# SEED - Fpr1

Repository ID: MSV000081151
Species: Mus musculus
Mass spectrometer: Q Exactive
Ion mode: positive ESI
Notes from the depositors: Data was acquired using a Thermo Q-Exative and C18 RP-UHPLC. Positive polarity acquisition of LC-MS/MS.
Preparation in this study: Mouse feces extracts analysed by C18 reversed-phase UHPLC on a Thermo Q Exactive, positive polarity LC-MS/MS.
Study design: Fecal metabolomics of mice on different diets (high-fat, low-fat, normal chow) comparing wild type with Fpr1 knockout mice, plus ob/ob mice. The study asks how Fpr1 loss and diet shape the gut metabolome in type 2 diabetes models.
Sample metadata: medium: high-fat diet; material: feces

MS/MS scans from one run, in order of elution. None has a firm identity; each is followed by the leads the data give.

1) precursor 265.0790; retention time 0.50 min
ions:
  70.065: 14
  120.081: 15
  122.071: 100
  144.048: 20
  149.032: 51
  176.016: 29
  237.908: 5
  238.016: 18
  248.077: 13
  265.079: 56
[M+Na]+ of C10H14N2O5, probably Thymidine, Cc1cn(C2CC(O)C(CO)O2)c(=O)[nH]c1=O. Confidence 0.71.
Peak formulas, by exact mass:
- 265.079: C10H14N2NaO5+ precursor
- 248.077: C10H13N2NaO4+•
- 149.032: C5H6N2NaO2+
- 120.081: C8H10N+
- 70.065: C4H8N+
Chance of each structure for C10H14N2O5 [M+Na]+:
- 71% Thymidine, Cc1cn(C2CC(O)C(CO)O2)c(=O)[nH]c1=O
- 29% something else

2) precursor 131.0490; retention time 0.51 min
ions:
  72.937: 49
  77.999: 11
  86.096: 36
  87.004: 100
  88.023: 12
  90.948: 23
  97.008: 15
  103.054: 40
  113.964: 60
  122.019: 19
Precursor loses CO to 103.054. Small ions: 103.054 C8H7+.

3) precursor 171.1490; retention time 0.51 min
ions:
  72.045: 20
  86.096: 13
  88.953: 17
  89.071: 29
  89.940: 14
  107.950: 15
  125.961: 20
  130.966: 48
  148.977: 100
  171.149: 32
Ion formula probably C9H19N2O+. Much of the strong signal is not assigned to this ion.

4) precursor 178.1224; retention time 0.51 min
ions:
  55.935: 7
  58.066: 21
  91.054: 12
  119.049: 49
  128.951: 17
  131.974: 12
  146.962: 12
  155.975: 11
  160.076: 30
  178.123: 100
Ion formula probably C11H16NO+.

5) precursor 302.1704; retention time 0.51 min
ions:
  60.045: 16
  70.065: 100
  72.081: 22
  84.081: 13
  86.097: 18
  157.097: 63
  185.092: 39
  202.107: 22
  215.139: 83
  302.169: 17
[M+H]+ of C13H23N3O5; probably Ser-Pro-Val, CC(C)C(NC(=O)C1CCCN1C(=O)C(N)CO)C(=O)O or a near isomer. Likely class: Carboxylic acids and derivatives. Confidence 0.72.
Peak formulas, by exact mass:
- 302.169: C13H24N3O5+ precursor
- 215.139: C10H19N2O3+ (loss of C3H5NO2)
- 202.107: C9H16NO4+
- 185.092: C8H13N2O3+
- 157.097: C7H13N2O2+
- 86.097: C5H12N+
- 84.081: C5H10N+
- 72.081: C4H10N+
- 70.065: C4H8N+
- 60.045: C2H6NO+
Chance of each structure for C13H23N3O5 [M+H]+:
- 72% Ser-Pro-Val, CC(C)C(NC(=O)C1CCCN1C(=O)C(N)CO)C(=O)O
- 28% something else

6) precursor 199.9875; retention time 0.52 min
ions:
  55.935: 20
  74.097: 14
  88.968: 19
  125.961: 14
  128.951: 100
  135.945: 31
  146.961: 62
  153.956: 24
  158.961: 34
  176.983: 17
Likely inorganic or metal-containing ion. Confidence 0.80.

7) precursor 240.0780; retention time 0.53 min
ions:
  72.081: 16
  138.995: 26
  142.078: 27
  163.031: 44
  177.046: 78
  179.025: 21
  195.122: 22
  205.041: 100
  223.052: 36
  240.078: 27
[M+H]+ of C12H14ClNO2; best candidate, uncertain: Hydroxynorketamine, NC1(c2ccccc2Cl)CCCC(O)C1=O. Confidence 0.60.
Peak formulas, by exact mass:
- 240.078: C12H15ClNO2+ precursor
- 223.052: C12H12ClO2+ (loss of NH3)
- 205.041: C12H10ClO+ (loss of H2O + NH3)
- 179.025: C10H8ClO+ (loss of C2H7NO)
- 177.046: C11H10Cl+ (loss of CH5NO2)
- 163.031: C10H8Cl+ (loss of C2H7NO2)
- 142.078: C11H10+•
- 138.995: C7H4ClO+
- 72.081: C4H10N+
Chance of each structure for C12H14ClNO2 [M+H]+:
- 60% Hydroxynorketamine, NC1(c2ccccc2Cl)CCCC(O)C1=O
- 40% something else

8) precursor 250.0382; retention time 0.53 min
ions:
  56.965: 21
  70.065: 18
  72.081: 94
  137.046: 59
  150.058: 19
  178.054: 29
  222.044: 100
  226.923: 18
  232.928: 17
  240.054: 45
Reads as calcium adduct ion (CaC10H12NO4+). This scan alone may not settle the call. Confidence 0.92.

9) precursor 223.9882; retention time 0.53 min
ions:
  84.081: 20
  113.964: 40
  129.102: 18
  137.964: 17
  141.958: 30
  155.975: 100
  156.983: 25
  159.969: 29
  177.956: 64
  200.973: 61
Likely inorganic or metal-containing ion. Confidence 0.80.

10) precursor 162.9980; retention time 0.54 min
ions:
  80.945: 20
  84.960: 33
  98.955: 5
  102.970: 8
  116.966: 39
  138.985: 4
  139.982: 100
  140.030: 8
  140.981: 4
Likely inorganic or metal-containing ion. This scan alone may not settle the call. Confidence 0.78.

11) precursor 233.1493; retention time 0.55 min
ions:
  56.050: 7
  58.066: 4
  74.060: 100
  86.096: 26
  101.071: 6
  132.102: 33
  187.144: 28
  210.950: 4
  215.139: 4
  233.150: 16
Ion C10H21N2O4+, likely [M+H]+ of C10H20N2O4; structure open. Confidence 0.99.
Peak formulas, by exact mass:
- 233.150: C10H21N2O4+ precursor
- 215.139: C10H19N2O3+ (loss of H2O)
- 187.144: C9H19N2O2+ (loss of CH2O2)
- 132.102: C6H14NO2+
- 101.071: C4H9N2O+
- 86.096: C5H12N+
- 74.060: C3H8NO+
- 56.050: C3H6N+
Chance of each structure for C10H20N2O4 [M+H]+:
- 30% Threonylleucine, CC(C)CC(NC(=O)C(N)C(C)O)C(=O)O
- 10% Thr-Ile, CCC(C)C(NC(=O)C(N)C(C)O)C(=O)O
- 60% something else

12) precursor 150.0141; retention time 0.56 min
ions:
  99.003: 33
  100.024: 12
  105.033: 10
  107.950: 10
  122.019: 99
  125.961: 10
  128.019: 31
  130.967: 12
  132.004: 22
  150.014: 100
Precursor loses H2O to 132.004, CO to 122.019.

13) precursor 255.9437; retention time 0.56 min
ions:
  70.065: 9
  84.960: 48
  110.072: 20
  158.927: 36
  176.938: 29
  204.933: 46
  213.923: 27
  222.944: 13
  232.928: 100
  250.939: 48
Likely inorganic or metal-containing ion. Confidence 0.80.

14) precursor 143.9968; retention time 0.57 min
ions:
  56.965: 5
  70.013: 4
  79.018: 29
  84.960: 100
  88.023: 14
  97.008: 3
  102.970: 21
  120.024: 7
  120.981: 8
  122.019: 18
Likely inorganic or metal-containing ion. This scan alone may not settle the call. Confidence 0.78.

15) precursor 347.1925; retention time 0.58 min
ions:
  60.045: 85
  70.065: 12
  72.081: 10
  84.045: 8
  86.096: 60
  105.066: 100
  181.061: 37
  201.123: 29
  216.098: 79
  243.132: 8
Ion C14H27N4O6+, likely [M+H]+ of C14H26N4O6; structure open. Confidence 0.97.
Peak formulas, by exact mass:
- 216.098: C8H14N3O4+
- 201.123: C9H17N2O3+
- 181.061: C8H9N2O3+
- 105.066: C3H9N2O2+
- 86.096: C5H12N+
- 84.045: C4H6NO+
- 72.081: C4H10N+
- 70.065: C4H8N+
- 60.045: C2H6NO+
Chance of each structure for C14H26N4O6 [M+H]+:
- 27% Ser-Gln-Leu, CC(C)CC(NC(=O)C(CCC(N)=O)NC(=O)C(N)CO)C(=O)O
- 8% Ser-Gln-Ile, CCC(C)C(NC(=O)C(CCC(N)=O)NC(=O)C(N)CO)C(=O)O
- 65% something else

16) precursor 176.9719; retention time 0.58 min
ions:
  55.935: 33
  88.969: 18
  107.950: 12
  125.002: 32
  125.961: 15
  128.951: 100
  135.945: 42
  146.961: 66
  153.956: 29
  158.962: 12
Likely inorganic or metal-containing ion. Confidence 0.80.

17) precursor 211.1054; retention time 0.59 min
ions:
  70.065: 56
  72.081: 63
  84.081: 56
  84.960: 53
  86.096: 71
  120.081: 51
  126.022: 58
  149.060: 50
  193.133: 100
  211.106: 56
Ion formula probably C8H16N2NaO3+. Likely class: Carboxylic acids and derivatives. Confidence 0.52.
Peak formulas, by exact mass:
- 211.106: C8H16N2NaO3+ precursor
- 120.081: C8H10N+ (loss of H6NNaO3)
- 86.096: C5H12N+
- 84.081: C5H10N+
- 72.081: C4H10N+
- 70.065: C4H8N+
Chance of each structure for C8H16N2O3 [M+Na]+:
- 21% N-alpha-acetyllysine, CC(=O)NC(CCCCN)C(=O)O
- 79% something else

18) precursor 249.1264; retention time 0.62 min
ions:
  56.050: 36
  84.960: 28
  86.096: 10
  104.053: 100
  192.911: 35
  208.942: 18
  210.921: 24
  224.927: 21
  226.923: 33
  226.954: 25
Tentatively met-val, CSCCC(N)C(=O)NC(C(=O)O)C(C)C or a related isomer (C10H20N2O3S, [M+H]+). Much of the strong signal is not assigned to this ion.

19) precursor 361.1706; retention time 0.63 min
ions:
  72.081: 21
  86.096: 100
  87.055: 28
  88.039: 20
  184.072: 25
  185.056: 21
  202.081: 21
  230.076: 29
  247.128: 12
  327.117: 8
Tentatively Leu-Asn-Asp, CC(C)CC(N)C(=O)NC(CC(N)=O)C(=O)NC(CC(=O)O)C(=O)O or a related isomer (C14H24N4O7, [M+H]+). Confidence 0.51.
Peak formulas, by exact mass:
- 230.076: C8H12N3O5+
- 202.081: C7H12N3O4+
- 185.056: C7H9N2O4+
- 184.072: C7H10N3O3+
- 88.039: C3H6NO2+
- 87.055: C3H7N2O+
- 86.096: C5H12N+
- 72.081: C4H10N+

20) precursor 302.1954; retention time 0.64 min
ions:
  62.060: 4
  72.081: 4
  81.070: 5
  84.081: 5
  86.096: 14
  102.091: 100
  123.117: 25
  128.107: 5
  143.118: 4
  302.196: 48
[M+H]+ of C15H27NO5; best candidate, uncertain: CC1(C)CC(OC(=O)CCC(=O)O)CC(C)(C)N1CCO. Confidence 0.63.
Peak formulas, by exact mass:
- 302.196: C15H28NO5+ precursor
- 128.107: C7H14NO+
- 123.117: C9H15+
- 102.091: C5H12NO+
- 86.096: C5H12N+
- 84.081: C5H10N+
- 81.070: C6H9+
- 72.081: C4H10N+
Chance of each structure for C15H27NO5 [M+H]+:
- 63% CC1(C)CC(OC(=O)CCC(=O)O)CC(C)(C)N1CCO
- 5% CC1(C)CC(O)CC(C)(C)N1CCOC(=O)CCC(=O)O
- 4% CCON1C(C)(C)CC(OC(=O)CCC(=O)O)CC1(C)C
- 3% CC(O)N1C(C)(C)CC(OC(=O)CCC(=O)O)CC1(C)C
- 25% something else

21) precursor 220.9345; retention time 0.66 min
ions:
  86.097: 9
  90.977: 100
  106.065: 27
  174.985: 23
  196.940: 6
Likely inorganic or metal-containing ion. Confidence 0.65.

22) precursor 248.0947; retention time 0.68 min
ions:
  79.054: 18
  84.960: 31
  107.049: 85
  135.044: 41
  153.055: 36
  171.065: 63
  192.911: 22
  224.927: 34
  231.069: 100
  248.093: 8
Ion formula probably C10H18NO4S+. Confidence 0.80.
Peak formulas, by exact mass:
- 248.093: C10H18NO4S+ precursor
- 231.069: C10H15O4S+ (loss of NH3)
- 171.065: C8H11O4+ (loss of C2H7NS)
- 153.055: C8H9O3+ (loss of C2H9NOS)
- 135.044: C8H7O2+
- 107.049: C7H7O+
- 79.054: C6H7+

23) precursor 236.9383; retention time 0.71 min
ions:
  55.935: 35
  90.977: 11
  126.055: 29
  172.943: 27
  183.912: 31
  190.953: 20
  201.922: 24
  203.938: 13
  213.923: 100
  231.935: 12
Likely inorganic or metal-containing ion. Confidence 0.80.

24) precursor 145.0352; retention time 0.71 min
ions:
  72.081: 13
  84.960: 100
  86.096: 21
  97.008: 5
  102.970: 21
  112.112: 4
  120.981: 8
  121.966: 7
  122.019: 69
Not annotated.

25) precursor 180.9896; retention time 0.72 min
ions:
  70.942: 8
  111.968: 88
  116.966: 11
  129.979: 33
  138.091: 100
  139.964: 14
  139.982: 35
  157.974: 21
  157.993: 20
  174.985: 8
Likely inorganic or metal-containing ion. Confidence 0.80.

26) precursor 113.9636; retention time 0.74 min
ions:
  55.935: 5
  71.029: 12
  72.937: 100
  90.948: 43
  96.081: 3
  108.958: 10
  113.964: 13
Reads as iron adduct ion (FeC2H4NO+). Confidence 0.97.

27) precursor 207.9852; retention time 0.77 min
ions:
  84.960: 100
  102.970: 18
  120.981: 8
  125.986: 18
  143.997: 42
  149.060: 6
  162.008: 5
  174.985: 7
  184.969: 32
Likely inorganic or metal-containing ion. Confidence 0.80.

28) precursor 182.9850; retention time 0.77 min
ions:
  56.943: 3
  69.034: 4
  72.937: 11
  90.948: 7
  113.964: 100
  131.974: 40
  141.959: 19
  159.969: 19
Likely inorganic or metal-containing ion. Confidence 0.80.

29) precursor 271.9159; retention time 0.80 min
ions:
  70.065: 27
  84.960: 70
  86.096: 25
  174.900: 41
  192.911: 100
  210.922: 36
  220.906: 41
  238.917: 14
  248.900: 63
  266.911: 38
Likely inorganic or metal-containing ion. Confidence 0.80.

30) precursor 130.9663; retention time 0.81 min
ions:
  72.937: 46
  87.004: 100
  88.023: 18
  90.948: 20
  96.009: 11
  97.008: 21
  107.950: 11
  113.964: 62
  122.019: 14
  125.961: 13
Reads as iron adduct ion (FeC2H5NO2+). Confidence 0.97.
